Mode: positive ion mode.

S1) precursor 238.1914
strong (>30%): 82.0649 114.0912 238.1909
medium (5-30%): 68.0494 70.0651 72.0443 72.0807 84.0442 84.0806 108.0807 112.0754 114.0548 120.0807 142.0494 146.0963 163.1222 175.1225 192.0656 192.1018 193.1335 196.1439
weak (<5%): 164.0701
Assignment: Best ion formula, uncertain: C13H24N3O+. Estimated probability 0.54. Retention 3.0 min.
Peak assignments: 68.0494 C4H6N+; 70.0651 C4H8N+; 72.0443 C3H6NO+; 72.0807 C4H10N+; 82.0649 C5H8N+; 84.0442 C4H6NO+; 84.0806 C5H10N+; 108.0807 C7H10N+; 112.0754 C6H10NO+; 114.0912 C6H12NO+; 120.0807 C8H10N+; 146.0963 C10H12N+ (loss of C3H12N2O); 163.1222 C10H15N2+ (loss of C3H9NO); 175.1225 C11H15N2+ (loss of C2H9NO); 193.1335 C11H17N2O+ (loss of C2H7N); 196.1439 C10H18N3O+ (loss of C3H6); 238.1909 C13H24N3O+ (precursor)
Candidates for C13H23N3O [M+H]+, with the chance of each: CC(=O)NCCCCNCCCn1cccc1 (in silico): 0.13; something else: 0.87

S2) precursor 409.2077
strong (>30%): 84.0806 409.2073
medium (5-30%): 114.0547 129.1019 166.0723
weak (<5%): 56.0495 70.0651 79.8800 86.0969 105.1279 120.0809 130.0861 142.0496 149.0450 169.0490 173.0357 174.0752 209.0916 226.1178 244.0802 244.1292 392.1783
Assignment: Ion C19H29N4O6+, likely [M+H]+ of C19H28N4O6; structure open. This scan alone may not settle the call. Estimated probability 0.90. Retention 2.6 min.
Peak assignments: 70.0651 C4H8N+; 84.0806 C5H10N+; 114.0547 C5H8NO2+; 129.1019 C6H13N2O+; 409.2073 C19H29N4O6+ (precursor)
Candidates for C19H28N4O6 [M+H]+, with the chance of each: Lys-Asp-Phe, NCCCCC(N)C(=O)NC(CC(=O)O)C(=O)NC(Cc1ccccc1)C(=O)O: 0.44; something else: 0.56

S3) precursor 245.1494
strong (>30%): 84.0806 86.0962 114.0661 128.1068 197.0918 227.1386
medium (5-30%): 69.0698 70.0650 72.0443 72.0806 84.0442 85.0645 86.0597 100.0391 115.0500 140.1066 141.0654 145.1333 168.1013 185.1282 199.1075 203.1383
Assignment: Ion C11H21N2O4+, likely [M+H]+ of C11H20N2O4; structure open. Estimated probability 0.98. Retention 3.0 min.
Peak assignments: 69.0698 C5H9+; 70.0650 C4H8N+; 72.0443 C3H6NO+; 72.0806 C4H10N+; 84.0442 C4H6NO+; 84.0806 C5H10N+; 85.0645 C5H9O+; 86.0597 C4H8NO+; 86.0962 C5H12N+; 100.0391 C4H6NO2+; 115.0500 C4H7N2O2+; 128.1068 C7H14NO+; 140.1066 C8H14NO+; 141.0654 C6H9N2O2+; 145.1333 C7H17N2O+; 168.1013 C9H14NO2+ (loss of C2H7NO2); 185.1282 C9H17N2O2+ (loss of C2H4O2); 197.0918 C9H13N2O3+ (loss of C2H8O); 199.1075 C9H15N2O3+ (loss of C2H6O); 203.1383 C9H19N2O3+ (loss of C2H2O); 227.1386 C11H19N2O3+ (loss of H2O)
Candidates for C11H20N2O4 [M+H]+, with the chance of each: CC(=O)NCCCCCNC(=O)CCC(=O)O (in silico): 0.22; something else: 0.78

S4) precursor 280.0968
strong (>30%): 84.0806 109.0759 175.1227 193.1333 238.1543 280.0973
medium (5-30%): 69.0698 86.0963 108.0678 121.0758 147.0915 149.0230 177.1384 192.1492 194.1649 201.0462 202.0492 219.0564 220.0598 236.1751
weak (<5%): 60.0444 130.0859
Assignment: Mass differences fit C6H6 to 202.0492. Low-mass fragments fit 147.0915 C9H11N2+, 121.0758 C7H9N2+, 109.0759 C6H9N2+, 86.0963 C5H12N+, 84.0806 C5H10N+, 69.0698 C5H9+. Possible markers: 86.0963 (leucine or isoleucine immonium), 84.0806 (lysine or pipecolate immonium). Retention 3.0 min.

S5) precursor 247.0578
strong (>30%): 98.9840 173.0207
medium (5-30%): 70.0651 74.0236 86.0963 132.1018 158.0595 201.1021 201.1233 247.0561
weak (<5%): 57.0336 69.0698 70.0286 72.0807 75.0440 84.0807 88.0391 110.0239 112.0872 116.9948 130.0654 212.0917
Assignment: Low-mass fragments fit 86.0963 C5H12N+, 74.0236 C2H4NO2+, 70.0651 C4H8N+. Possible markers: 86.0963 (leucine or isoleucine immonium). Retention 2.8 min.

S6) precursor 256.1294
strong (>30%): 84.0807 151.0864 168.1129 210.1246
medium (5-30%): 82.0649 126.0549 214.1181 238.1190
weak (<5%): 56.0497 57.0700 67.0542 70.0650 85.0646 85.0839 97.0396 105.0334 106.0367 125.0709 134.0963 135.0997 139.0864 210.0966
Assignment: Ion C11H18N3O4+, likely [M+H]+ of C11H17N3O4; structure open. Likely class: Carboxylic acids and derivatives. This scan alone may not settle the call. Estimated probability 0.90. Retention 2.9 min.
Peak assignments: 70.0650 C4H8N+; 82.0649 C5H8N+; 84.0807 C5H10N+; 85.0646 C5H9O+; 126.0549 C6H8NO2+; 151.0864 C8H11N2O+; 168.1129 C8H14N3O+ (loss of C3H4O3); 214.1181 C9H16N3O3+ (loss of C2H2O); 238.1190 C11H16N3O3+ (loss of H2O)
Candidates for C11H17N3O4 [M+H]+, with the chance of each: CC(=O)NC(CCCCNC(=O)CC#N)C(=O)O (in silico): 0.10; something else: 0.90

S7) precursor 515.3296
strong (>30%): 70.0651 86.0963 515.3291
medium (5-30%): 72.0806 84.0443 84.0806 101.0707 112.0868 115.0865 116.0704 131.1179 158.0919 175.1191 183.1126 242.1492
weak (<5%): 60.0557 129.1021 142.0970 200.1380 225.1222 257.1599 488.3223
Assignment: Best ion formula, uncertain: C22H43N8O6+. Estimated probability 0.71. Retention 2.9 min.
Peak assignments: 70.0651 C4H8N+; 72.0806 C4H10N+; 84.0443 C4H6NO+; 84.0806 C5H10N+; 86.0963 C5H12N+; 101.0707 C4H9N2O+; 112.0868 C5H10N3+; 115.0865 C5H11N2O+; 116.0704 C5H10NO2+; 129.1021 C6H13N2O+; 131.1179 C6H15N2O+; 142.0970 C6H12N3O+; 158.0919 C6H12N3O2+; 175.1191 C6H15N4O2+; 183.1126 C9H15N2O2+; 225.1222 C11H17N2O3+; 242.1492 C11H20N3O3+; 257.1599 C11H21N4O3+; 515.3291 C22H43N8O6+ (precursor)

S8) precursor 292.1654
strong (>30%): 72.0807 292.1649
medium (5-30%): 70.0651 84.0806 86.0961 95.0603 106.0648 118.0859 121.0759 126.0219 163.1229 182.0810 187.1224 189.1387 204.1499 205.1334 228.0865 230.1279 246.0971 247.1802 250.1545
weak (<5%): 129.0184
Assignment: Mass differences fit C2H2O to 250.1545, C5H7NO3 to 163.1229. Low-mass fragments fit 163.1229 C10H15N2+, 121.0759 C7H9N2+, 118.0859 C5H12NO2+, 106.0648 C7H8N+, 95.0603 C5H7N2+, 86.0961 C5H12N+, 84.0806 C5H10N+, 72.0807 C4H10N+, 70.0651 C4H8N+. Possible markers: 86.0961 (leucine or isoleucine immonium), 84.0806 (lysine or pipecolate immonium), 70.0651 (proline immonium). Formula candidates: C15H22N3O3+ (86% of fragment height). Retention 2.9 min.

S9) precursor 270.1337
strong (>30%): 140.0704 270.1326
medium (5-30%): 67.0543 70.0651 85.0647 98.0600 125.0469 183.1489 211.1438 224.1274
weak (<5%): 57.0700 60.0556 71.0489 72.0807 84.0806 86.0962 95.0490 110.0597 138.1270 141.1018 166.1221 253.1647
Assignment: Best ion formula, uncertain: C13H20NO5+. This scan alone may not settle the call. Estimated probability 0.75. Retention 2.9 min.
Peak assignments: 57.0700 C4H9+; 67.0543 C5H7+; 70.0651 C4H8N+; 71.0489 C4H7O+; 84.0806 C5H10N+; 85.0647 C5H9O+; 86.0962 C5H12N+; 98.0600 C5H8NO+; 125.0469 C6H7NO2+•; 138.1270 C9H16N+; 140.0704 C7H10NO2+; 166.1221 C10H16NO+; 224.1274 C12H18NO3+ (loss of CH2O2); 270.1326 C13H20NO5+ (precursor)

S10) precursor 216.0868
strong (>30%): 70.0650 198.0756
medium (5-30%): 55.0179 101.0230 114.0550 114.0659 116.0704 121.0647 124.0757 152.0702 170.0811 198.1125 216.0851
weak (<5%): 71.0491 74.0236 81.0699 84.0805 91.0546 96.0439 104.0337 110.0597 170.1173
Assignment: Likely Succinyl-L-proline, O=C(O)CCC(=O)N1CCCC1C(=O)O (C9H13NO5, [M+H]+). Likely class: Carboxylic acids and derivatives. Estimated probability 0.76. Retention 2.6 min.
Peak assignments: 55.0179 C3H3O+; 70.0650 C4H8N+ pyrrolinium (proline/pyrrolidine immonium); 81.0699 C6H9+; 91.0546 C7H7+; 96.0439 C5H6NO+; 101.0230 C4H5O3+ from *C(=O)CCC(=O)O; 110.0597 C6H8NO+; 114.0550 C5H8NO2+ from *N1CCCC1C(=O)O; 116.0704 C5H10NO2+ from *N1CCCC1C(=O)O; 121.0647 C8H9O+ (loss of CH5NO4); 124.0757 C7H10NO+ (loss of C2H4O4); 152.0702 C8H10NO2+ (loss of CH2O2 + H2O); 170.0811 C8H12NO3+ (loss of CH2O2); 198.0756 C9H12NO4+ (loss of H2O); 216.0851 C9H14NO5+ (precursor)
Candidates for C9H13NO5 [M+H]+, with the chance of each: Succinyl-L-proline, O=C(O)CCC(=O)N1CCCC1C(=O)O: 0.76; something else: 0.24

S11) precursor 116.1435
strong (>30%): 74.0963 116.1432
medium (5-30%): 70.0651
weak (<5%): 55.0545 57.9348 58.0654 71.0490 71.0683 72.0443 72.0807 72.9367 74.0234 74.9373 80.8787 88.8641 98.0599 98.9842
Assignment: Ion C7H18N+, likely [M+H]+ of C7H17N; structure open. Likely class: Organonitrogen compounds. Estimated probability 0.87. Retention 2.8 min.
Peak assignments: 72.0807 C4H10N+ (loss of C3H8); 74.0963 C4H12N+ (loss of C3H6); 116.1432 C7H18N+ (precursor)

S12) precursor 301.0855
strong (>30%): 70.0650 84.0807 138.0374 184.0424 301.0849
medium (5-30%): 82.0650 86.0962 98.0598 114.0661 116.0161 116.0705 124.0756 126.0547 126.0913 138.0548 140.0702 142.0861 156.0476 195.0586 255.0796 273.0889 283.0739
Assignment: Mass differences fit H2O to 283.0739, CH2O2 to 255.0796. Formula candidates: C12H17N2O5S+ (96% of fragment height). If right, neutral C12H16N2O5S, [M+H]+. If C12H17N2O5S+: fragments: 283.0739 C12H15N2O4S+, 273.0889 C11H17N2O4S+, 255.0796 C11H15N2O3S+, 195.0586 C9H11N2OS+, 184.0424 C8H10NO2S+, 156.0476 C7H10NOS+, 142.0861 C7H12NO2+, 140.0702 C7H10NO2+, 138.0548 C7H8NO2+, 138.0374 C7H8NS+, 126.0913 C7H12NO+, 126.0547 C6H8NO2+, 124.0756 C7H10NO+, 116.0705 C5H10NO2+, 116.0161 C4H6NOS+, 98.0598 C5H8NO+, 86.0962 C5H12N+, 84.0807 C5H10N+, 82.0650 C5H8N+, 70.0650 C4H8N+. Retention 2.9 min.

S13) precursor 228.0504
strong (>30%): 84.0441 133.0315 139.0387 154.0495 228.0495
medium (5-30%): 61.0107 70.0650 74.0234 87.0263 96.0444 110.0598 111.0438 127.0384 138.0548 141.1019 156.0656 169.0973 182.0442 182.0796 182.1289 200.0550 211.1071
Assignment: The ion is C9H10NO6+. This scan alone may not settle the call. Estimated probability 0.97. Retention 2.7 min.
Peak assignments: 74.0234 C2H4NO2+; 84.0441 C4H6NO+; 96.0444 C5H6NO+; 110.0598 C6H8NO+; 111.0438 C6H7O2+; 127.0384 C6H7O3+; 138.0548 C7H8NO2+ (loss of C2H2O4); 139.0387 C7H7O3+ (loss of C2H3NO3); 154.0495 C7H8NO3+ (loss of C2H2O3); 156.0656 C7H10NO3+ (loss of C2O3); 182.0442 C8H8NO4+ (loss of CH2O2); 200.0550 C8H10NO5+ (loss of CO); 228.0495 C9H10NO6+ (precursor)

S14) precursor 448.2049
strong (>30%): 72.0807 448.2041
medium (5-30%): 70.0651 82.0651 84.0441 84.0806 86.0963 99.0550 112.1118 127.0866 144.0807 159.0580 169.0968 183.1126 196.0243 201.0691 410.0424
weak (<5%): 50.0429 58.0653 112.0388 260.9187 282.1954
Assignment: Low-mass fragments fit 144.0807 C10H10N+, 127.0866 C6H11N2O+, 112.1118 C7H14N+, 112.0388 C5H6NO2+, 99.0550 C4H7N2O+, 86.0963 C5H12N+, 84.0806 C5H10N+, 84.0441 C4H6NO+, 82.0651 C5H8N+, 72.0807 C4H10N+, 70.0651 C4H8N+, 58.0653 C3H8N+. Possible markers: 86.0963 (leucine or isoleucine immonium), 84.0806 (lysine or pipecolate immonium), 84.0441 (glutamate or glutamine fragment). Formula candidates: C26H30N3O2S+ (89% of fragment height). Retention 2.6 min.

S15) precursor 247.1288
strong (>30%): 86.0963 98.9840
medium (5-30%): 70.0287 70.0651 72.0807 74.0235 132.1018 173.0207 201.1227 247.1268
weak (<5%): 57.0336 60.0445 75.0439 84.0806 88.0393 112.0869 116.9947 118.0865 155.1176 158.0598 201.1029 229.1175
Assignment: The ion is C10H19N2O5+. This scan alone may not settle the call. Some main peaks are unassigned, so the spectrum may be mixed. Retention 2.7 min.

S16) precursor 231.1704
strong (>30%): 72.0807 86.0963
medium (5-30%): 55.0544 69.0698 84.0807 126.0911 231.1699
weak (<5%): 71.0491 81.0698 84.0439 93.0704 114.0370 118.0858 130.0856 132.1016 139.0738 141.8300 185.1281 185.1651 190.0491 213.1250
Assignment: Tentatively H-Ile-Val-OH, CCC(C)C(N)C(=O)NC(C(=O)O)C(C)C or a related isomer (C11H22N2O3, [M+H]+). Likely class: Carboxylic acids and derivatives. Estimated probability 0.50. Retention 2.8 min.
Peak assignments: 55.0544 C4H7+; 69.0698 C5H9+; 72.0807 C4H10N+; 84.0807 C5H10N+; 86.0963 C5H12N+; 126.0911 C7H12NO+; 231.1699 C11H23N2O3+ (precursor)
Candidates for C11H22N2O3 [M+H]+, with the chance of each: H-Ile-Val-OH, CCC(C)C(N)C(=O)NC(C(=O)O)C(C)C: 0.50; Leucylvaline, CC(C)CC(N)C(=O)NC(C(=O)O)C(C)C: 0.06; something else: 0.44

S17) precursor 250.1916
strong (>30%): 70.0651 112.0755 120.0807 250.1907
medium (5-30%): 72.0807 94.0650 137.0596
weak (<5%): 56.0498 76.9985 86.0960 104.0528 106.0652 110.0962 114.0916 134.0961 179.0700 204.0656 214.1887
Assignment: Ion C14H24N3O+, likely [M+H]+ of C14H23N3O; structure open. Estimated probability 0.76. Retention 2.9 min.
Peak assignments: 70.0651 C4H8N+; 72.0807 C4H10N+; 86.0960 C5H12N+; 94.0650 C6H8N+; 112.0755 C6H10NO+; 120.0807 C8H10N+; 250.1907 C14H24N3O+ (precursor)

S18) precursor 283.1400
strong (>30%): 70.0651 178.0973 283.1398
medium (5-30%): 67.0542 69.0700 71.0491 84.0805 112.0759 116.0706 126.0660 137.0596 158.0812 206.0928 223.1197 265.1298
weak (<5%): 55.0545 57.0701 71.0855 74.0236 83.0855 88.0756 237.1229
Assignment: Ion C12H19N4O4+, likely [M+H]+ of C12H18N4O4; structure open. Likely class: Carboxylic acids and derivatives. Estimated probability 0.83. Retention 2.7 min.
Peak assignments: 55.0545 C4H7+; 57.0701 C4H9+; 67.0542 C5H7+; 69.0700 C5H9+; 70.0651 C4H8N+; 71.0491 C4H7O+; 74.0236 C2H4NO2+; 83.0855 C6H11+; 84.0805 C5H10N+; 112.0759 C6H10NO+; 116.0706 C5H10NO2+; 126.0660 C5H8N3O+; 137.0596 C8H9O2+; 158.0812 C7H12NO3+; 178.0973 C9H12N3O+; 206.0928 C10H12N3O2+ (loss of C2H7NO2); 265.1298 C12H17N4O3+ (loss of H2O); 283.1398 C12H19N4O4+ (precursor)
Candidates for C12H18N4O4 [M+H]+, with the chance of each: CC(=O)NC(CCCNc1nc(C)cc(=O)[nH]1)C(=O)O (in silico): 0.17; something else: 0.83

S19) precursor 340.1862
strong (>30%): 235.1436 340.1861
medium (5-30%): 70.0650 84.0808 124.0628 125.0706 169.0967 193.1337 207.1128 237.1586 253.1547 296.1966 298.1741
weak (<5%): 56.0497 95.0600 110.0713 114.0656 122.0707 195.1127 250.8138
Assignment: Best ion formula, uncertain: C16H26N3O5+. This ion alone may not settle the call. Estimated probability 0.63. Retention 2.7 min.
Peak assignments: 56.0497 C3H6N+; 70.0650 C4H8N+; 84.0808 C5H10N+; 95.0600 C5H7N2+; 110.0713 C5H8N3+; 114.0656 C4H8N3O+; 122.0707 C6H8N3+; 124.0628 C6H8N2O+•; 125.0706 C6H9N2O+; 169.0967 C8H13N2O2+; 193.1337 C11H17N2O+; 195.1127 C10H15N2O2+; 207.1128 C11H15N2O2+; 235.1436 C13H19N2O2+; 237.1586 C13H21N2O2+; 253.1547 C13H21N2O3+ (loss of C3H5NO2); 296.1966 C15H26N3O3+ (loss of CO2); 298.1741 C14H24N3O4+ (loss of C2H2O); 340.1861 C16H26N3O5+ (precursor)

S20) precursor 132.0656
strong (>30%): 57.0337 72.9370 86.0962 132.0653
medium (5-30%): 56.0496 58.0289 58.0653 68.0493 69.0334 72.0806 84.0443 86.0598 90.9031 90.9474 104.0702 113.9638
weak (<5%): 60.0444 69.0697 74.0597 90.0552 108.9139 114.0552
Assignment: Ion C5H10NO3+, likely [M+H]+ of C5H9NO3; structure open. Retention 2.7 min.

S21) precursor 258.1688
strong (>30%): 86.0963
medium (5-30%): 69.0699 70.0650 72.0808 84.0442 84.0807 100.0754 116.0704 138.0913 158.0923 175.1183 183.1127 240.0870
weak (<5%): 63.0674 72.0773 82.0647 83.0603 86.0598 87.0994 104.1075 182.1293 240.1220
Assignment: Low-mass fragments fit 138.0913 C8H12NO+, 116.0704 C5H10NO2+, 86.0963 C5H12N+, 84.0807 C5H10N+, 84.0442 C4H6NO+, 72.0808 C4H10N+, 70.0650 C4H8N+, 69.0699 C5H9+. Possible markers: 86.0963 (leucine or isoleucine immonium), 70.0650 (proline immonium). Formula candidates: C13H24NO4+ (70% of fragment height). Retention 2.9 min.

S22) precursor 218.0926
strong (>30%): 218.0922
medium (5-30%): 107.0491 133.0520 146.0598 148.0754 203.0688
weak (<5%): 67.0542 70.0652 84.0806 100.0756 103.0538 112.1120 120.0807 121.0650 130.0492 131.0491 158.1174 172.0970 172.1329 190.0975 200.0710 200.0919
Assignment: [M+H]+ of C11H11N3O2; best candidate, uncertain: CN1C(=N)NC(=O)C1=Cc1ccc(O)cc1. Likely class: Carboxylic acids and derivatives. Estimated probability 0.63. Retention 2.8 min.
Peak assignments: 67.0542 C5H7+; 70.0652 C4H8N+; 103.0538 C8H7+; 107.0491 C7H7O+; 120.0807 C8H10N+ (loss of C3H2N2O2); 121.0650 C8H9O+ (loss of C3H3N3O); 131.0491 C9H7O+ (loss of C2H5N3O); 133.0520 C8H7NO+•; 146.0598 C9H8NO+ (loss of C2H4N2O); 148.0754 C9H10NO+ (loss of C2H2N2O); 190.0975 C10H12N3O+ (loss of CO); 203.0688 C10H9N3O2+•; 218.0922 C11H12N3O2+ (precursor)
Candidates for C11H11N3O2 [M+H]+, with the chance of each: CN1C(=N)NC(=O)C1=Cc1ccc(O)cc1: 0.63; something else: 0.37

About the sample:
Organism or sample type: Mus musculus
MS platform: Q Exactive
Sample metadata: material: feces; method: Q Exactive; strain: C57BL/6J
Title: Hyperglycemic Gut Antibiotic Resilience
Keywords: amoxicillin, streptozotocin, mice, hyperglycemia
